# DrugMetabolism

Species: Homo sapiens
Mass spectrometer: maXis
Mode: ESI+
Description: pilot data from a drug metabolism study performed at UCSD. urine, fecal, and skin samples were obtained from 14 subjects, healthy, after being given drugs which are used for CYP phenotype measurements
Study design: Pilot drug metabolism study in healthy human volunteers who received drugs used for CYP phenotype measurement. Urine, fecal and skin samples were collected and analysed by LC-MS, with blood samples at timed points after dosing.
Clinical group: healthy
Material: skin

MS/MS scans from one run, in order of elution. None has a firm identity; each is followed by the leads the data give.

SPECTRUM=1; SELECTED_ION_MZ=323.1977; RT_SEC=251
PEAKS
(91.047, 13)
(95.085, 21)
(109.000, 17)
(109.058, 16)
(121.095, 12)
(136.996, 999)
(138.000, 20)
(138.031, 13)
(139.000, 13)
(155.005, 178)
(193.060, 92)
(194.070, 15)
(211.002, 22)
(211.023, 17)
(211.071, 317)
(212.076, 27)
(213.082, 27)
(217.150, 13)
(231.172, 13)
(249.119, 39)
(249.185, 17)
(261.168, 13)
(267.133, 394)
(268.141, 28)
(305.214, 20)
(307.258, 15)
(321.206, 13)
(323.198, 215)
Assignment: Tentative formulas, best first: C17H27N2O4+ 0.12. Neutral losses: C4H8 to 267.133.

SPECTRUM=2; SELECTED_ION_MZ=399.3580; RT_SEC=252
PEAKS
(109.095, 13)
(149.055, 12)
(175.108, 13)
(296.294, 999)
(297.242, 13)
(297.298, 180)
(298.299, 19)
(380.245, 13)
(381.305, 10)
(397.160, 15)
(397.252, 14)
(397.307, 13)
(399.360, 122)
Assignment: Likely pendecamaine, CCCCCCCCCCCCCCCC(=O)NCCC[N+](C)(C)CC(=O)[O-] or a close isomer (C23H46N2O3, [M+H]+). Likely class: Carboxylic acids and derivatives. Estimated probability 0.80.
Ranked candidates for C23H46N2O3 [M+H]+: 80% pendecamaine, CCCCCCCCCCCCCCCC(=O)NCCC[N+](C)(C)CC(=O)[O-]; 20% other
Peak formulas, by exact mass: 296.294 = C19H38NO+ (loss of C4H9NO2); 399.360 = C23H47N2O3+ precursor

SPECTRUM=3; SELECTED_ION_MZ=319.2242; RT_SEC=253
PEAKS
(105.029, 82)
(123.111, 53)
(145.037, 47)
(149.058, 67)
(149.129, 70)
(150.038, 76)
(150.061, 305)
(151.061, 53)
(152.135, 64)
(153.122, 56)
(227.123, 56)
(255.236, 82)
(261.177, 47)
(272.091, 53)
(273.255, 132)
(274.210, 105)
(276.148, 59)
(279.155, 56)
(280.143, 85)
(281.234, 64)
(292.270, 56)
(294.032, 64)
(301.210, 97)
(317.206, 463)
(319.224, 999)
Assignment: Ion formula probably C18H32NaO3+. Another ion of the same compound would help confirm this.

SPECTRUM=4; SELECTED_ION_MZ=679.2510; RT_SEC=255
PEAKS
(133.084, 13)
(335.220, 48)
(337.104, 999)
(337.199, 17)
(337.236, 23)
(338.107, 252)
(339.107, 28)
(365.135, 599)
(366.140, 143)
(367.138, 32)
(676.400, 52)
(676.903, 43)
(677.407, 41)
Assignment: Ion formula probably C38H40NaO10+. Another ion of the same compound would help confirm this. Estimated probability 0.53.

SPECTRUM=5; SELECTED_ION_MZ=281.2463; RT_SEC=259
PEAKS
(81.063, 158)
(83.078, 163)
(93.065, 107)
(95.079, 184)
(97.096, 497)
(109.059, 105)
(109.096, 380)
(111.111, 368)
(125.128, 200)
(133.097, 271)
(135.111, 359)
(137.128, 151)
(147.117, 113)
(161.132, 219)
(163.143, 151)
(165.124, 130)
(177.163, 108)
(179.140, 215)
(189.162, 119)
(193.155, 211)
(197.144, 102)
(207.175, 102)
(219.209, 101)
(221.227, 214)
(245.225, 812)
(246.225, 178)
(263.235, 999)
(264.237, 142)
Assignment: Composition C18H33O2+; not identified further. A better scan would help confirm this. Much of the strong signal is not assigned to this ion.

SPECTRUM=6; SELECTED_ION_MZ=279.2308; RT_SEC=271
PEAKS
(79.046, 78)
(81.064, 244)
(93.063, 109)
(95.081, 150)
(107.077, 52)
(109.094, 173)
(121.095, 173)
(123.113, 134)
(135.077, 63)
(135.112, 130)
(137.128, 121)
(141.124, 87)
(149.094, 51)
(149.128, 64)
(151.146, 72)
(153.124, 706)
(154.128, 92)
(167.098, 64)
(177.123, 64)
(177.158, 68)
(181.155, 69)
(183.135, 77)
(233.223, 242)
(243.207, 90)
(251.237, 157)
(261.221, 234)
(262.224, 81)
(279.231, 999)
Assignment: Composition C18H31O2+; not identified further. Much of the strong signal is not assigned to this ion.

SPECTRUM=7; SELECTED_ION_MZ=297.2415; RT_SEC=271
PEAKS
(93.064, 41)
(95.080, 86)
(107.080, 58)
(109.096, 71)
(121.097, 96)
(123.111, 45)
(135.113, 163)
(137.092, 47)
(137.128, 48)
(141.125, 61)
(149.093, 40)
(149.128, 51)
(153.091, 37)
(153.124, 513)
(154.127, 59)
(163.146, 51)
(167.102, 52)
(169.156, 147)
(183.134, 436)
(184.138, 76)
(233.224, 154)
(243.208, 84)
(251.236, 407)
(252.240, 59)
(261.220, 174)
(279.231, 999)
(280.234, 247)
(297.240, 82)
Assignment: C18H33O3+; most likely C18H32O3 as [M+H]+. No structure assigned. Estimated probability 0.86.
Peak formulas, by exact mass: 163.146 = C12H19+ (loss of C6H14O3); 169.156 = C11H21O+ (loss of C7H12O2); 233.224 = C17H29+ (loss of CH2O2 + H2O); 243.208 = C18H27+ (loss of 3 H2O); 251.236 = C17H31O+ (loss of CH2O2); 261.220 = C18H29O+ (loss of 2 H2O); 279.231 = C18H31O2+ (loss of H2O); 297.240 = C18H33O3+ precursor

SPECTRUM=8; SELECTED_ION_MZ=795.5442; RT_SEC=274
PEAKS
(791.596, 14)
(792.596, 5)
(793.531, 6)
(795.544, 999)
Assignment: Ion formula probably C39H80NaO14+. Another ion of the same compound would help confirm this.

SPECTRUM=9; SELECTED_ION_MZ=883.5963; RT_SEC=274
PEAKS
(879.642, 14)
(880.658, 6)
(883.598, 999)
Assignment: Ion formula probably C44H84N4NaO12+. Another ion of the same compound would help confirm this.

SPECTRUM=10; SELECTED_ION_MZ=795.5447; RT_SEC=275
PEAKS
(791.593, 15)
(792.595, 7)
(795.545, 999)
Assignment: Ion formula probably C39H80NaO14+. Another ion of the same compound would help confirm this.

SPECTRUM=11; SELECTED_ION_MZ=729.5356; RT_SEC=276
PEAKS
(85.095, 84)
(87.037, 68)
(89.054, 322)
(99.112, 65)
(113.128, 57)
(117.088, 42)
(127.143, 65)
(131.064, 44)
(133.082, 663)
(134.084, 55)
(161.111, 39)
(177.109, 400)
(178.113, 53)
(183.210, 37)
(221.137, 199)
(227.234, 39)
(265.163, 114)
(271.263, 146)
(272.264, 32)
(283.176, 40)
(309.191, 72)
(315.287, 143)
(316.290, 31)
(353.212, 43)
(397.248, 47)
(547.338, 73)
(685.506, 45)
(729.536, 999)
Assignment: Ion formula probably C37H77O13+. A better scan would help confirm this.

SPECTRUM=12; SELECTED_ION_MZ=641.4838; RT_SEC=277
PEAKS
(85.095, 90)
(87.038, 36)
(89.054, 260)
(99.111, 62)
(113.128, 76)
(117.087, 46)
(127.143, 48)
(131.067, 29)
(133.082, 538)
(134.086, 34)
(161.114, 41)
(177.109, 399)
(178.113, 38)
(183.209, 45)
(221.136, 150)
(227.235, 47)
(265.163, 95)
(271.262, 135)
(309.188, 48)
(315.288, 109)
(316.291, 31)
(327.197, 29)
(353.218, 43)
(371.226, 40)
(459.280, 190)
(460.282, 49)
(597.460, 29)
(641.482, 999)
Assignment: Ion formula probably C33H69O11+. A better scan would help confirm this.

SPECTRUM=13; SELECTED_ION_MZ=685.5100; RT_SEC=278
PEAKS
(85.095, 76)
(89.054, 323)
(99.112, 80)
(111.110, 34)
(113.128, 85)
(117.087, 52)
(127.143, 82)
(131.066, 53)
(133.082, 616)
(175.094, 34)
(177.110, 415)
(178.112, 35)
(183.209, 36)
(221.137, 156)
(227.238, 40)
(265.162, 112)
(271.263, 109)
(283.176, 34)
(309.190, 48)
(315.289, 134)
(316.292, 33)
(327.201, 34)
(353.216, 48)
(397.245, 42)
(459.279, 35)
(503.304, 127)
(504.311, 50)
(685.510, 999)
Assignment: Ion formula probably C35H73O12+. A better scan would help confirm this.

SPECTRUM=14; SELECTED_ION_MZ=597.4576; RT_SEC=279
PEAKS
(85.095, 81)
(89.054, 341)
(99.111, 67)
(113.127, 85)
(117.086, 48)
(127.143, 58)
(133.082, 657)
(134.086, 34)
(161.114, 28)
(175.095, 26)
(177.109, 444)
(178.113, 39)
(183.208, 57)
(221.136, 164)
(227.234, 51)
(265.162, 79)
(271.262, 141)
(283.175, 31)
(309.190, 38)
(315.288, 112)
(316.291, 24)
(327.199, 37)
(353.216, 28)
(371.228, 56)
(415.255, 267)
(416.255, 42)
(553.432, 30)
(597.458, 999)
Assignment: C31H65O10+; most likely C31H64O10 as [M+H]+. No structure assigned.

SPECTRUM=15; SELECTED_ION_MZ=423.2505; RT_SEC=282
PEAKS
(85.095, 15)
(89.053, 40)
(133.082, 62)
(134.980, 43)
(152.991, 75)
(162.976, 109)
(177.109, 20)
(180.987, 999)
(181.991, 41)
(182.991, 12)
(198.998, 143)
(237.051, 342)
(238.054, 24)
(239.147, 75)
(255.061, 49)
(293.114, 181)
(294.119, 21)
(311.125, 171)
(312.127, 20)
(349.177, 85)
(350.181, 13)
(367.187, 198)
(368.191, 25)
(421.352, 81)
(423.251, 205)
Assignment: Likely dibutyl 2-dibutoxyphosphorylbutanedioate, CCCCOC(=O)CC(C(=O)OCCCC)P(=O)(OCCCC)OCCCC (C20H39O7P, [M+H]+). Estimated probability 0.76.
Ranked candidates for C20H39O7P [M+H]+: 76% dibutyl 2-dibutoxyphosphorylbutanedioate, CCCCOC(=O)CC(C(=O)OCCCC)P(=O)(OCCCC)OCCCC; 24% other
Peak formulas, by exact mass: 180.987 = C4H6O6P+; 198.998 = C4H8O7P+; 237.051 = C8H14O6P+ (loss of C12H26O); 255.061 = C8H16O7P+ (loss of C12H24); 293.114 = C12H22O6P+ (loss of C8H18O); 311.125 = C12H24O7P+ (loss of C8H16); 349.177 = C16H30O6P+ (loss of C4H10O); 367.187 = C16H32O7P+ (loss of C4H8); 423.251 = C20H40O7P+ precursor

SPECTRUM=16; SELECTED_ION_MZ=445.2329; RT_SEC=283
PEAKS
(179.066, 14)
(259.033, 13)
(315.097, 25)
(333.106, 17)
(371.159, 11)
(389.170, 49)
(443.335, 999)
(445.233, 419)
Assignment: Ion formula probably C20H39NaO7P+. Much of the strong signal is not assigned to this ion.

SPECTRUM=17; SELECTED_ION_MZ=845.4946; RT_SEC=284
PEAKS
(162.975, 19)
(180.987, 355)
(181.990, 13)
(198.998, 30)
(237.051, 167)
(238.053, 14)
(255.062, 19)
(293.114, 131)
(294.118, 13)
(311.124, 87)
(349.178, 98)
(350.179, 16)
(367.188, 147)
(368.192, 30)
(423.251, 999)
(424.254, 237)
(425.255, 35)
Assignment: Ion formula probably C40H79O14P2+. Estimated probability 0.66.
Peak formulas, by exact mass: 180.987 = C4H6O6P+; 237.051 = C8H14O6P+

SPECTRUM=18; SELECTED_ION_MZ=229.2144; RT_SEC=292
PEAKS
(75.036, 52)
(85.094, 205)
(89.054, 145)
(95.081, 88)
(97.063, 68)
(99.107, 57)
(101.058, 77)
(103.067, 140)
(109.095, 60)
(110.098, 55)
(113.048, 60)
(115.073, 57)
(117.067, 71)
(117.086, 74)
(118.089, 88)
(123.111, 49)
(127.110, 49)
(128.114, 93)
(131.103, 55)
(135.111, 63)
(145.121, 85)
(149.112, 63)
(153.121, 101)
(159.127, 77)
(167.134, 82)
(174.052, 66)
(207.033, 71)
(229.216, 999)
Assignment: Ion formula probably C14H29O2+. A better scan would help confirm this.

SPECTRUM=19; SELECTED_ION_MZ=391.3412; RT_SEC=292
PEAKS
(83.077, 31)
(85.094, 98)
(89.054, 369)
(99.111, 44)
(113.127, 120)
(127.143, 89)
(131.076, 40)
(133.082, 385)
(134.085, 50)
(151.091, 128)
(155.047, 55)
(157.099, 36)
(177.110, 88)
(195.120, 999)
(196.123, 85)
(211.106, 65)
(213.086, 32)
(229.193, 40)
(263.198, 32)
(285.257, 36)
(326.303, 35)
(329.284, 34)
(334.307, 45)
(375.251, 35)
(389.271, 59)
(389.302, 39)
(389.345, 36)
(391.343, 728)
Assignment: Ion formula probably C22H47O5+. Much of the strong signal is not assigned to this ion.
